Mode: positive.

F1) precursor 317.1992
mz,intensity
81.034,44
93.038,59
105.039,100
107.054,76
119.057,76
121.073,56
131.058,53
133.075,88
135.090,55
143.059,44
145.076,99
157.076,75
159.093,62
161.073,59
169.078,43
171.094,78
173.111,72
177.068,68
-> By mass alone: 81.034 C5H5O+. No formula scored well. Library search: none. Retention time: 8.3 min.

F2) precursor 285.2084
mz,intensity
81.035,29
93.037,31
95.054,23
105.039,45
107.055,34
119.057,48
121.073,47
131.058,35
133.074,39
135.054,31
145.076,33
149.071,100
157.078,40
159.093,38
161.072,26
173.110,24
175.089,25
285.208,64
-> No formula scored well. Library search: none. Retention time: 8.3 min.

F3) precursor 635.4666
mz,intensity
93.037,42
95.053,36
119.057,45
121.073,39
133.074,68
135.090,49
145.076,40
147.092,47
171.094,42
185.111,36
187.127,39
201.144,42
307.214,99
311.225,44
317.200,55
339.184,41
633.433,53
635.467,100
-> No formula scored well. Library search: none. Retention time: 8.3 min.

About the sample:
Source: Sarcophyton glaucum
Acquired on: maXis
Study design: Soft coral Sarcophyton colonies were collected at many reef sites and extracted for untargeted LC-MS/MS metabolomics. The design allows comparison of chemistry between two species and between genetic clades of S. glaucum.
Material: soft coral tissue, dried
Latitude and longitude as deposited: 7.27 N, 134.53 E
Genotype: clade D
Extract: dichloromethane-methanol (1:1)
Method: C18 reverse phase, ESI positive, maXis
Data set: Sarcophyton coral samples from Palau
Accession: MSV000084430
